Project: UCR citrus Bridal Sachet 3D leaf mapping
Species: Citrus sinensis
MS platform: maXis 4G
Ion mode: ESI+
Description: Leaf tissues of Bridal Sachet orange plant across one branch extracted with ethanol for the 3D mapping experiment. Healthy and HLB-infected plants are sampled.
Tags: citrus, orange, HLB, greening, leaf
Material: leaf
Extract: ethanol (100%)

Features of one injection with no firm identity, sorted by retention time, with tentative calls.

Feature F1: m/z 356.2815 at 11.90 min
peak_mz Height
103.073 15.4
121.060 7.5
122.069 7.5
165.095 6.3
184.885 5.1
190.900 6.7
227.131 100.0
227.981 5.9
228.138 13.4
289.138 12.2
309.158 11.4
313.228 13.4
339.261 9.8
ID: Ion formula C20H38NO4+; adduct and structure open. A better scan would help confirm this. Much of the strong signal is not assigned to this ion.

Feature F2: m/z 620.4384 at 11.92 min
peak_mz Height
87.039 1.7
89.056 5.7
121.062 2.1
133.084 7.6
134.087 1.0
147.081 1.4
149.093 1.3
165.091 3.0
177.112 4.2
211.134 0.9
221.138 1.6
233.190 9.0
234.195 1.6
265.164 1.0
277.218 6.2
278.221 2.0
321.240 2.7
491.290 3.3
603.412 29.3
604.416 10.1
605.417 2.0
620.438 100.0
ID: Tentatively Igepal CA, CC(C)(C)CC(C)(C)c1ccc(OCCOCCOCCOCCOCCOCCOCCOCCOCCO)cc1 (C32H58O10, [M+NH4]+). Likely class: Benzene and substituted derivatives.
Chance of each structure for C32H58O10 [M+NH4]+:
  Igepal CA, CC(C)(C)CC(C)(C)c1ccc(OCCOCCOCCOCCOCCOCCOCCOCCOCCO)cc1 (0.59)
  CCCCCCCCc1ccc(OCCOCCOCCOCCOCCOCCOCCOCCOCCO)cc1 (0.13)
  none of these (0.28)

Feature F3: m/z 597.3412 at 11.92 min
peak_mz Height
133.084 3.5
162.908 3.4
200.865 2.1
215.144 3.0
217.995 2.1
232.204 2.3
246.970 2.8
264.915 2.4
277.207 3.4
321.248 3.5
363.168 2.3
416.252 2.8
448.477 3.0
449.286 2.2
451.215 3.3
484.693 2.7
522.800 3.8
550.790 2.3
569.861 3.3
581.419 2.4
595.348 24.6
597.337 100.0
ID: Ion formula C30H54KO9+; adduct and structure open. Another ion of the same compound would help confirm this.

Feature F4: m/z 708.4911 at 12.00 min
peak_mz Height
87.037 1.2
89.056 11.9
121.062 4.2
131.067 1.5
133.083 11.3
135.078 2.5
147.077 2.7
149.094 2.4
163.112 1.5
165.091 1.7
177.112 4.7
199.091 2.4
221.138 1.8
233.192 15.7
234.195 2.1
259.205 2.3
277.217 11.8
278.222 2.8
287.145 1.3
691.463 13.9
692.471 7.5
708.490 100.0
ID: Ion formula C36H70NO12+; adduct and structure open.

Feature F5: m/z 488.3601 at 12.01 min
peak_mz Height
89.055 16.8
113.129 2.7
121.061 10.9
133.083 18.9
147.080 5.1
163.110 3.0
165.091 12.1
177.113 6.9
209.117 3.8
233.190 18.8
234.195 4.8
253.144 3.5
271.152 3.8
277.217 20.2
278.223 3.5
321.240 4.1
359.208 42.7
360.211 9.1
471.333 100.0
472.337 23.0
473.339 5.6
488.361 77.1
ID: [M+NH4]+ of C26H46O7, probably CC(C)(C)CC(C)(C)c1ccc(OCCOCCOCCOCCOCCOCCO)cc1. Likely class: Benzene and substituted derivatives.
Chance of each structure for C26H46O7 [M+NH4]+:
  CC(C)(C)CC(C)(C)c1ccc(OCCOCCOCCOCCOCCOCCO)cc1 (0.75)
  none of these (0.25)

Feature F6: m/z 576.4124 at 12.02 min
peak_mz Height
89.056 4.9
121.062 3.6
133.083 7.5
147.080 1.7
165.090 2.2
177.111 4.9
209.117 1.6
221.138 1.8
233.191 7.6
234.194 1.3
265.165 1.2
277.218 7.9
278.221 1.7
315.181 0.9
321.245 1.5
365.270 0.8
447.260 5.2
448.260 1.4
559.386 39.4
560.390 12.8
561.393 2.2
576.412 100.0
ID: [M+NH4]+ of C30H54O9, probably Anapoe-X-114, CC(C)(C)CC(C)(C)c1ccc(OCCOCCOCCOCCOCCOCCOCCOCCO)cc1. Likely class: Benzene and substituted derivatives.
Chance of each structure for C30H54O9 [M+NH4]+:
  Anapoe-X-114, CC(C)(C)CC(C)(C)c1ccc(OCCOCCOCCOCCOCCOCCOCCOCCO)cc1 (0.75)
  CCCCCCCCc1ccc(OCCOCCOCCOCCOCCOCCOCCOCCO)cc1 (0.04)
  none of these (0.21)

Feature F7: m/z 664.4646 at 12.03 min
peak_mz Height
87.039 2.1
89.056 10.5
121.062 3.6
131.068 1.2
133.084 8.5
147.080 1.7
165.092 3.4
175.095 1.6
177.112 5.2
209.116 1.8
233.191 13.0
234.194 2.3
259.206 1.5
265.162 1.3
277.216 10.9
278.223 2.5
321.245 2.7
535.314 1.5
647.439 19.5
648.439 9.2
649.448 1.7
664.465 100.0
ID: Tentatively Oxtoxynol-10, CC(C)(C)CC(C)(C)c1ccc(OCCOCCOCCOCCOCCOCCOCCOCCOCCOCCO)cc1 (C34H62O11, [M+NH4]+). Likely class: Benzene and substituted derivatives.
Chance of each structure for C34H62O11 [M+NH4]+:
  Oxtoxynol-10, CC(C)(C)CC(C)(C)c1ccc(OCCOCCOCCOCCOCCOCCOCCOCCOCCOCCO)cc1 (0.60)
  CCCCCCCCc1ccc(OCCOCCOCCOCCOCCOCCOCCOCCOCCOCCO)cc1 (0.10)
  CCCCCC(C)(C)c1ccc(OCCOCCOCCOCCOCCOCCOCCOCCOCCOCCO)cc1 (0.04)
  none of these (0.26)

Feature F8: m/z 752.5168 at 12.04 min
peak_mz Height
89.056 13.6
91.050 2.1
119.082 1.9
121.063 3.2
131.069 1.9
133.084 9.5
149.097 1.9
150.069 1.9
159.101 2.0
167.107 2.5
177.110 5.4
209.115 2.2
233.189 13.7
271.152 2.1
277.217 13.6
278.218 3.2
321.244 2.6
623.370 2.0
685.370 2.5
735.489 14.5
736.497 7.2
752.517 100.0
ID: C38H74NO13+; most likely C38H70O13 as [M+NH4]+. No structure assigned. A better scan would help confirm this.

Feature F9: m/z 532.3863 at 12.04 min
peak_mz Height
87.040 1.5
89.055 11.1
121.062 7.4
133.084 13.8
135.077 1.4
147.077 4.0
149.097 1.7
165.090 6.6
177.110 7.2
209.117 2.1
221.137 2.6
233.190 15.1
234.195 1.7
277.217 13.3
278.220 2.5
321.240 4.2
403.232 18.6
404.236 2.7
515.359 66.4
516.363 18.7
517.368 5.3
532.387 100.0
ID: [M+NH4]+ of C28H50O8, probably CC(C)(C)CC(C)(C)c1ccc(OCCOCCOCCOCCOCCOCCOCCO)cc1. Likely class: Benzene and substituted derivatives.
Chance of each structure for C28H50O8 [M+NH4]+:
  CC(C)(C)CC(C)(C)c1ccc(OCCOCCOCCOCCOCCOCCOCCO)cc1 (0.76)
  CCCCCC(C)(C)c1ccc(OCCOCCOCCOCCOCCOCCOCCO)cc1 (0.04)
  none of these (0.20)

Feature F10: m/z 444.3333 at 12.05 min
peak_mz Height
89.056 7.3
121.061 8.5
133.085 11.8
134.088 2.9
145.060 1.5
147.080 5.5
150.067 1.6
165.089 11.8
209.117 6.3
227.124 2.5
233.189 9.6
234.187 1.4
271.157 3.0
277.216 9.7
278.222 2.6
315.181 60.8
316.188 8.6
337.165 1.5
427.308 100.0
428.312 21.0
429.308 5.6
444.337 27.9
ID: Ion formula C24H46NO6+; adduct and structure open.

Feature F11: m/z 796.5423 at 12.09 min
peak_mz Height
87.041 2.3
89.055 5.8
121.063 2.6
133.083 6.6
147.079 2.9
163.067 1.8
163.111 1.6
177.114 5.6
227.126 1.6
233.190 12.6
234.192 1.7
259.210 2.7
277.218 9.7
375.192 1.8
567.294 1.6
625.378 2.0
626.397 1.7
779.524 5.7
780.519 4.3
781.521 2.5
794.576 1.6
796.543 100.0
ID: Ion formula C40H78NO14+; adduct and structure open. A better scan would help confirm this.

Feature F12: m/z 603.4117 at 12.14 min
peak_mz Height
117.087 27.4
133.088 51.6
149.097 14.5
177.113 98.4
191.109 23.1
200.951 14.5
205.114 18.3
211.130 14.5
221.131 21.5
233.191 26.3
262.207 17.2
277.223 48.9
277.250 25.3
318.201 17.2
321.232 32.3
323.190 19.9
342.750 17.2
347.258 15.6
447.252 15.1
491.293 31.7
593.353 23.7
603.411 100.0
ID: Tentative composition C32H59O10+. A better scan would help confirm this. Much of the strong signal is not assigned to this ion.

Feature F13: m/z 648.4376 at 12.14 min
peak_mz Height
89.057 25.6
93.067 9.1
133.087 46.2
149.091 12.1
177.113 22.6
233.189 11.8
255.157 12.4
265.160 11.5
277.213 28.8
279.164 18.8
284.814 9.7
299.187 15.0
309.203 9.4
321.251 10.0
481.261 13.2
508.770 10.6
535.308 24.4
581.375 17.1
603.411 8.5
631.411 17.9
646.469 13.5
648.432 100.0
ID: Tentative composition C34H63O11+. The selected precursor is its M+1 isotope peak.

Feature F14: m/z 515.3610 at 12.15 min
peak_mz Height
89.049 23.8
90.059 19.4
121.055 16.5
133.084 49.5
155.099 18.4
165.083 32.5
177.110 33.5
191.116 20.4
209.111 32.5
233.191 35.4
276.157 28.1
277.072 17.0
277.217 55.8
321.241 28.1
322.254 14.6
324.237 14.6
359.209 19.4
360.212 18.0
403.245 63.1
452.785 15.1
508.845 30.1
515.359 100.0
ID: Tentative composition C28H51O8+. A better scan would help confirm this. Much of the strong signal is not assigned to this ion.

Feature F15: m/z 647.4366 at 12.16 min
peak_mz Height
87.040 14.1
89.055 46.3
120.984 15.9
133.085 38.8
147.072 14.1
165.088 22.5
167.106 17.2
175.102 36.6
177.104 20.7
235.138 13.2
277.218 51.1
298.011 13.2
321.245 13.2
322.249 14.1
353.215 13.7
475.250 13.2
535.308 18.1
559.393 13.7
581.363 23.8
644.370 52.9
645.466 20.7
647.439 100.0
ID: Tentative composition C34H63O11+.

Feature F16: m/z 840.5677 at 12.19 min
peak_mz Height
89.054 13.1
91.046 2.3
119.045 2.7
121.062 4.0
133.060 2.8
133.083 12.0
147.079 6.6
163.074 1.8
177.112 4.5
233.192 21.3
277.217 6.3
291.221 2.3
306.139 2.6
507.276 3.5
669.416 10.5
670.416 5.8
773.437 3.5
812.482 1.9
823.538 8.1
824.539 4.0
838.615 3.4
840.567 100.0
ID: Ion formula C42H82NO15+; adduct and structure open. A better scan would help confirm this.

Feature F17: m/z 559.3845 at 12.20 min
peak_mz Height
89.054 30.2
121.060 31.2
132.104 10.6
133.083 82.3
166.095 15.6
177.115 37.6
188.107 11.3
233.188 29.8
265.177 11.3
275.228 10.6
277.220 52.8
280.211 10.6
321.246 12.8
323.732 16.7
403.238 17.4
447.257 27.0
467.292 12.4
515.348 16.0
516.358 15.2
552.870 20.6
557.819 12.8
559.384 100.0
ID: Tentative composition C30H55O9+. A better scan would help confirm this. Much of the strong signal is not assigned to this ion.

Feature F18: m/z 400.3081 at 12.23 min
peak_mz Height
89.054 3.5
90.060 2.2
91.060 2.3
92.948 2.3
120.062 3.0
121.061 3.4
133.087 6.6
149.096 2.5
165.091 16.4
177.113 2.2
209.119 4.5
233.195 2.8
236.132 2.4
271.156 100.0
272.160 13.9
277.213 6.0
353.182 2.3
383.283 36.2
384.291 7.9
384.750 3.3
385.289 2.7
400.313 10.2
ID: Tentative composition C22H42NO5+. A better scan would help confirm this.

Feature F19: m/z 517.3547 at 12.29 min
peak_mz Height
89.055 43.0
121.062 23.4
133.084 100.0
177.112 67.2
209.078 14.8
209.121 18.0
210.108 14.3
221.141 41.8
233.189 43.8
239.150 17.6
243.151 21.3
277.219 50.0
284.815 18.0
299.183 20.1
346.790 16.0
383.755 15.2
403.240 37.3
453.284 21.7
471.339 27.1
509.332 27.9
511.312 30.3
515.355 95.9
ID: Tentative composition C28H51O8+. The selected precursor is its M+2 isotope peak.

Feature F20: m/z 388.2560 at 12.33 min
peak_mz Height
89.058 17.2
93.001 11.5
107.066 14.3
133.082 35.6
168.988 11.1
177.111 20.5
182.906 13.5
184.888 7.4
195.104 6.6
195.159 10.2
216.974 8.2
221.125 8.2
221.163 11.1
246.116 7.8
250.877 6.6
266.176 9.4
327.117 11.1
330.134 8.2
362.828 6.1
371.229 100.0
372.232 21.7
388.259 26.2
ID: [M+Na]+ of C20H35N3O3; a weak lead is C14:0 N-Acyl Histidine, CCCCCCCCCCCCCC(=O)NC(Cc1cnc[nH]1)C(=O)O or something close to it.
Chance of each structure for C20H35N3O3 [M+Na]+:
  C14:0 N-Acyl Histidine, CCCCCCCCCCCCCC(=O)NC(Cc1cnc[nH]1)C(=O)O (0.20)
  none of these (0.80)

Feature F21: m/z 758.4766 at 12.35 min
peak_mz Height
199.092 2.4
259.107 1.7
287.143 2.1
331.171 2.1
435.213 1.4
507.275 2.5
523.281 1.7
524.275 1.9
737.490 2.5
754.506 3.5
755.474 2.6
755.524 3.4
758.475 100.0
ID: Ion formula C32H72NO18+; adduct and structure open. Another ion of the same compound would help confirm this.

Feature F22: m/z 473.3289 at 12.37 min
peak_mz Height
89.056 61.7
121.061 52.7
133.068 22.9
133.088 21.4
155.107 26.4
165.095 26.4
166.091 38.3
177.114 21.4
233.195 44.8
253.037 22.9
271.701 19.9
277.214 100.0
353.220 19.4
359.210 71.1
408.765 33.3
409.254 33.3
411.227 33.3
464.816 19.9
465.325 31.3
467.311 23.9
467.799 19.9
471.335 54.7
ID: Tentative composition C29H45O5+. A better scan would help confirm this. Much of the strong signal is not assigned to this ion.
